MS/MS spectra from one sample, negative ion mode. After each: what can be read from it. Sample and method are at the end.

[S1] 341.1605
vs [50-100%] | 123.0819 [C8H11O-] 341.1606 [precursor] 185.0822 [C9H13O4-]
s [15-50%] | 199.0978 [C10H15O4-] 167.0717 [C9H11O3-] 141.0925 [C8H13O2-]
m [4-15%] | 173.0823 [C8H13O4-] 125.0611 81.0344 [C5H5O-] 121.0663 [C8H9O-] 97.0660 [C6H9O-] 141.0560 [C7H9O3-]
Assignment: C17H25O7-; most likely C17H26O7 as [M-H]-. No structure assigned.

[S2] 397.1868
vs [50-100%] | 397.1866 [precursor] 199.0979 [C10H15O4-]
s [15-50%] | 198.0901 [C10H14O4-•] 181.0874 [C10H13O3-] 197.0823 [C10H13O4-] 153.0925 [C9H13O2-] 71.0499 [C4H7O-]
m [4-15%] | 213.0771 [C10H13O5-] 97.0295 [C5H5O2-] 135.0820 [C9H11O-] 137.0974 [C9H13O-] 66.0293 59.0132 [C2H3O2-] 115.0403 [C5H7O3-]
Assignment: Ion formula probably C20H29O8-.

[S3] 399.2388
vs [50-100%] | 353.1966 [C19H29O6-] 187.0616 [C8H11O5-] 115.0405 [C5H7O3-]
s [15-50%] | 66.0262 123.0821 [C8H11O-] 169.0877 [C9H13O3-] 125.0611 199.0980 [C10H15O4-]
Assignment: Ion formula probably C21H35O7-.

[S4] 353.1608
vs [50-100%] | 201.0772 [C9H13O5-]
s [15-50%] | 115.0405 [C5H7O3-] 169.0874 [C9H13O3-] 139.0768 [C8H11O2-] 353.1620 [precursor]
m [4-15%] | 183.0666 [C9H11O4-] 335.1505 [C18H23O6-] 125.0976 [C8H13O-] 335.1860 185.0820 [C9H13O4-] 151.0769 [C9H11O2-] 157.0874 [C8H13O3-] 187.0616 [C8H11O5-] 202.0806
Assignment: Ion formula probably C18H25O7-.

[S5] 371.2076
vs [50-100%] | 371.2082 [precursor]
s [15-50%] | 123.0820 [C8H11O-] 185.0822 [C9H13O4-] 141.0926 [C8H13O2-]
m [4-15%] | 125.0612
w [0-4%] | 81.0344 [C5H5O-] 167.0717 [C9H11O3-] 95.0503 [C6H7O-] 121.0662 [C8H9O-] 66.0271 186.0858 187.0614 [C8H11O5-] 199.0978 [C10H15O4-] 169.0873 [C9H13O3-]
Assignment: Ion formula probably C19H31O7-.

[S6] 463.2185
vs [50-100%] | 215.0928 [C10H15O5-]
s [15-50%] | 61.9879 125.0611 75.0085 [C2H3O3-] 71.0135 [C3H3O2-] 66.0294 135.0820 [C9H11O-] 73.0290 [C3H5O2-]
Assignment: Ion formula probably C21H35O11-. A better scan would help confirm this.

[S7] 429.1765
vs [50-100%] | 199.0979 [C10H15O4-]
s [15-50%] | 71.0499 [C4H7O-]
m [4-15%] | 95.0503 [C6H7O-] 429.1774 [precursor] 155.1085 [C9H15O2-] 185.0460 [C8H9O5-] 111.0456 [C6H7O2-] 139.0770 [C8H11O2-] 59.0134 [C2H3O2-] 115.0405 [C5H7O3-] 200.1016 97.0660 [C6H9O-] 181.0878 [C10H13O3-]
w [0-4%] | 137.0976
Assignment: Ion formula probably C20H29O10-.

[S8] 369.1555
vs [50-100%] | 369.1555 [precursor]
s [15-50%] | 199.0979 [C10H15O4-] 185.0822 [C9H13O4-] 115.0404 [C5H7O3-] 125.0612 201.0772 [C9H13O5-] 187.0614 [C8H11O5-] 123.0819 [C8H11O-]
m [4-15%] | 171.1027 [C9H15O3-] 169.0508 [C8H9O4-] 97.0296 [C5H5O2-] 351.1820 153.0923 [C9H13O2-] 169.0872 [C9H13O3-]
Assignment: C18H25O8-; most likely C18H26O8 as [M-H]-. No structure assigned.

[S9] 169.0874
vs [50-100%] | 125.0976 [C8H13O-]
s [15-50%] | 97.0660 [C6H9O-]
m [4-15%] | 169.0874 [precursor] 123.0820 [C8H11O-] 126.1009 107.0869 [C8H11-] 151.0768 [C9H11O2-]
w [0-4%] | 83.0501 109.0662
Assignment: Ion formula C9H13O3-; adduct and structure open. A better scan would help confirm this.

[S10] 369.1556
vs [50-100%] | 369.1555 [precursor] 199.0979 [C10H15O4-] 215.0927 [C10H15O5-]
s [15-50%] | 185.0822 [C9H13O4-] 169.0874 [C9H13O3-] 187.0615 [C8H11O5-] 201.1136 [C10H17O4-] 112.9861 171.0667 [C8H11O4-] 201.0772 [C9H13O5-] 115.0405 [C5H7O3-]
m [4-15%] | 183.1030 [C10H15O3-] 174.9564 96.9602
Assignment: Ion formula probably C18H25O8-. A better scan would help confirm this.

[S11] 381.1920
vs [50-100%] | 199.0979 [C10H15O4-]
s [15-50%] | 181.0875 [C10H13O3-]
m [4-15%] | 137.0975 [C9H13O-] 200.1013 381.1917 [precursor]
w [0-4%] | 95.0867 59.0133
Assignment: Ion formula probably C20H29O7-. Likely class: Carboxylic acids and derivatives.
Possible structures for C20H30O7 [M-H]- (probability): O=C(O)CC1(CC(=O)OC(=O)CC2(CC(=O)O)CCCCC2)CCCCC1: 0.40 | O=C(O)C1CCCCCCC1C(=O)OC(=O)C1CCCCCCC1C(=O)O: 0.05 | CC1CC(C(=O)O)C(C(=O)OC(=O)C2CC(C)C(C)CC2C(=O)O)CC1C: 0.04 | not listed: 0.51

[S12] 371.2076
vs [50-100%] | 371.2083 [precursor]
s [15-50%] | 123.0819 [C8H11O-] 185.0822 [C9H13O4-]
m [4-15%] | 141.0926 [C8H13O2-] 169.0873 [C9H13O3-] 125.0611
w [0-4%] | 167.0717 [C9H11O3-] 59.0133 [C2H3O2-] 199.0979 [C10H15O4-] 125.0975 [C8H13O-] 81.0343 [C5H5O-] 187.0614 [C8H11O5-] 66.0286 95.0503 [C6H7O-]
Assignment: Ion formula probably C19H31O7-.

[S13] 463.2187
vs [50-100%] | 215.0926 [C10H15O5-]
s [15-50%] | 125.0612 75.0084 [C2H3O3-] 61.9879
m [4-15%] | 135.0821 [C9H11O-] 153.0926 [C9H13O2-] 197.0824 [C10H13O4-] 73.0292 [C3H5O2-] 109.0663 [C7H9O-] 107.0505 [C7H7O-] 199.0980 [C10H15O4-] 71.0135 [C3H3O2-] 66.0287 123.0458 [C7H7O2-]
Assignment: Ion formula probably C21H35O11-. A better scan would help confirm this.

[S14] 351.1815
vs [50-100%] | 123.0819 [C8H11O-] 169.0874 [C9H13O3-] 199.0979 [C10H15O4-]
s [15-50%] | 151.0768 [C9H11O2-] 185.0822 [C9H13O4-] 165.0924 [C10H13O2-] 125.0975 [C8H13O-] 333.1711 [C19H25O5-] 351.1817 [precursor] 167.0717 [C9H11O3-]
m [4-15%] | 271.1706 [C18H23O2-] 181.0873 [C10H13O3-] 137.0974 [C9H13O-] 81.0343 [C5H5O-]
Assignment: Ion formula probably C19H27O6-.

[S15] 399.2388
vs [50-100%] | 141.0564 [C7H9O3-] 66.0283 215.0932 [C10H15O5-] 199.0979 [C10H15O4-]
Assignment: Ion formula probably C21H35O7-.

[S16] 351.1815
vs [50-100%] | 169.0874 [C9H13O3-]
s [15-50%] | 125.0975 [C8H13O-] 199.0979 [C10H15O4-] 181.0874 [C10H13O3-]
m [4-15%] | 137.0975 [C9H13O-] 351.1816 [precursor]
w [0-4%] | 115.0405 170.0905 95.0867 66.0275 185.0823 123.0819
Assignment: Ion formula probably C19H27O6-.

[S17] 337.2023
vs [50-100%] | 337.2024 [precursor]
m [4-15%] | 199.0979 [C10H15O4-] 183.1030 [C10H15O3-] 215.1290 [C11H19O4-] 112.9861 169.0874 [C9H13O3-] 174.9564 185.0822 [C9H13O4-] 215.0927 [C10H15O5-] 215.0102 201.0772 [C9H13O5-]
w [0-4%] | 96.9602 115.0405 [C5H7O3-] 217.1084 [C10H17O5-]
Assignment: C19H29O5-; most likely C19H30O5 as [M-H]-. No structure assigned. A better scan would help confirm this.

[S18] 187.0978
vs [50-100%] | 125.0975 [C8H13O-] 187.0978 [precursor]
m [4-15%] | 115.0404 [C5H7O3-] 125.0611 126.1008 97.0660 [C6H9O-] 143.0717 [C7H11O3-] 143.1080 [C8H15O2-] 59.0133 [C2H3O2- acetate or sugar cross-ring ion] 123.0819 [C8H11O-]
w [0-4%] | 71.0498 83.0500 71.0135
Assignment: Likely Azelaic acid, O=C(O)CCCCCCCC(=O)O (C9H16O4, [M-H]-).
Possible structures for C9H16O4 [M-H]- (probability): Azelaic acid, O=C(O)CCCCCCCC(=O)O: 0.88 | not listed: 0.12

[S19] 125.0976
vs [50-100%] | 125.0976 [precursor]
m [4-15%] | 109.0662 [C7H9O-] 123.0819 107.0870 [C8H11-] 66.0276
Assignment: C8H13O-; most likely C8H14O as [M-H]-. No structure assigned.

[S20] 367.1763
vs [50-100%] | 185.0823 [C9H13O4-]
s [15-50%] | 367.1763 [precursor] 141.0926 [C8H13O2-]
m [4-15%] | 123.0820 [C8H11O-] 199.0979 [C10H15O4-] 186.0856
Assignment: Ion formula probably C19H27O7-.

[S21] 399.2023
vs [50-100%] | 109.0662 [C7H9O-] 199.0978 [C10H15O4-] 399.2023 [precursor] 183.1028 [C10H15O3-]
s [15-50%] | 71.0499 [C4H7O-] 73.0291 [C3H5O2-] 135.0820 [C9H11O-] 181.0873 [C10H13O3-] 165.0922 [C10H13O2-] 153.0925 [C9H13O2-] 155.1081 [C9H15O2-] 97.0296 [C5H5O2-]
m [4-15%] | 137.0974 [C9H13O-] 197.0822 [C10H13O4-]
Assignment: Ion formula probably C20H31O8-.

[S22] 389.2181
vs [50-100%] | 169.0873 [C9H13O3-]
s [15-50%] | 125.0975 [C8H13O-]
m [4-15%] | 170.0909 71.0134 [C3H3O2-] 97.0659 [C6H9O-] 115.0404 [C5H7O3-] 66.0283 73.0291 [C3H5O2-]
w [0-4%] | 123.0817 59.0132
Assignment: Ion formula probably C19H33O8-.

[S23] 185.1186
vs [50-100%] | 97.0660 [C6H9O-] 115.0404 [C5H7O3-]
s [15-50%] | 185.1186 [precursor]
m [4-15%] | 123.0821 [C8H11O-] 71.0499 [C4H7O-] 57.0341 [C3H5O-] 141.0926 [C8H13O2-] 83.0501 [C5H7O-] 73.0291 [C3H5O2-] 98.0694
w [0-4%] | 167.0717 127.0405 113.0612 66.0287
Assignment: Ion formula probably C10H17O3-.

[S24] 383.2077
vs [50-100%] | 383.2076 [precursor] 169.0873 [C9H13O3-] 365.1971 [C20H29O6-]
s [15-50%] | 213.0773 [C10H13O5-] 139.0768 [C8H11O2-] 199.0980 [C10H15O4-] 231.0877 [C10H15O6-] 185.0824 [C9H13O4-] 123.0820 [C8H11O-] 125.0975 [C8H13O-] 95.0503 [C6H7O-] 109.0662 [C7H9O-] 347.1867 [C20H27O5-] 151.0770 [C9H11O2-]
Assignment: Ion formula probably C20H31O7-.

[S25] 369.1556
vs [50-100%] | 369.1555 [precursor] 201.0771 [C9H13O5-]
s [15-50%] | 185.0822 [C9H13O4-]
m [4-15%] | 123.0819 [C8H11O-] 115.0404 [C5H7O3-] 139.0769 [C8H11O2-] 141.0925 [C8H13O2-] 157.0873 [C8H13O3-] 183.0664 [C9H11O4-]
w [0-4%] | 121.0664 [C8H9O-] 351.1453 [C18H23O7-] 125.0611 71.0499 [C4H7O-] 59.0133 [C2H3O2-]
Assignment: Ion formula probably C18H25O8-.

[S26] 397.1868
vs [50-100%] | 215.0927 [C10H15O5-] 369.1556 [C18H25O8-] 397.1869 [precursor] 199.0979 [C10H15O4-]
s [15-50%] | 185.0822 [C9H13O4-] 171.0667 [C8H11O4-] 169.0874 [C9H13O3-] 385.1870 387.2027 112.9861 201.0772 [C9H13O5-] 371.1712 [C18H27O8-] 187.0615 [C8H11O5-] 183.1030 [C10H15O3-]
Assignment: Ion formula probably C20H29O8-. A better scan would help confirm this.

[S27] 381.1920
vs [50-100%] | 199.0979 [C10H15O4-]
s [15-50%] | 381.1918 [precursor]
m [4-15%] | 157.0510 [C7H9O4-] 95.0503 [C6H7O-] 137.0975 [C9H13O-] 200.1015 181.0873 [C10H13O3-]
w [0-4%] | 113.0612 59.0133 66.0259
Assignment: Ion formula probably C20H29O7-. Likely class: Carboxylic acids and derivatives.
Possible structures for C20H30O7 [M-H]- (probability): O=C(O)CC1(CC(=O)OC(=O)CC2(CC(=O)O)CCCCC2)CCCCC1: 0.40 | O=C(O)C1CCCCCCC1C(=O)OC(=O)C1CCCCCCC1C(=O)O: 0.05 | CC1CC(C(=O)O)C(C(=O)OC(=O)C2CC(C)C(C)CC2C(=O)O)CC1C: 0.04 | not listed: 0.51

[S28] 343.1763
vs [50-100%] | 343.1764 [precursor]
s [15-50%] | 109.0661 [C7H9O-] 201.1136 [C10H17O4-] 183.1030 [C10H15O3-] 141.0562 [C7H9O3-]
m [4-15%] | 185.0823 [C9H13O4-] 159.0665 [C7H11O4-] 97.0659 [C6H9O-] 59.0133 [C2H3O2-] 66.0293 73.0292 [C3H5O2-]
Assignment: Ion formula probably C17H27O7-.

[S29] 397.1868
vs [50-100%] | 397.1868 [precursor] 199.0980 [C10H15O4-]
s [15-50%] | 198.0901 [C10H14O4-•] 181.0874 [C10H13O3-] 197.0822 [C10H13O4-] 71.0499 [C4H7O-] 153.0924 [C9H13O2-] 97.0296 [C5H5O2-]
m [4-15%] | 137.0976 [C9H13O-] 135.0820 [C9H11O-] 81.0344 [C5H5O-] 95.0502 [C6H7O-] 109.0662 [C7H9O-] 213.0773 [C10H13O5-]
Assignment: Ion formula probably C20H29O8-.
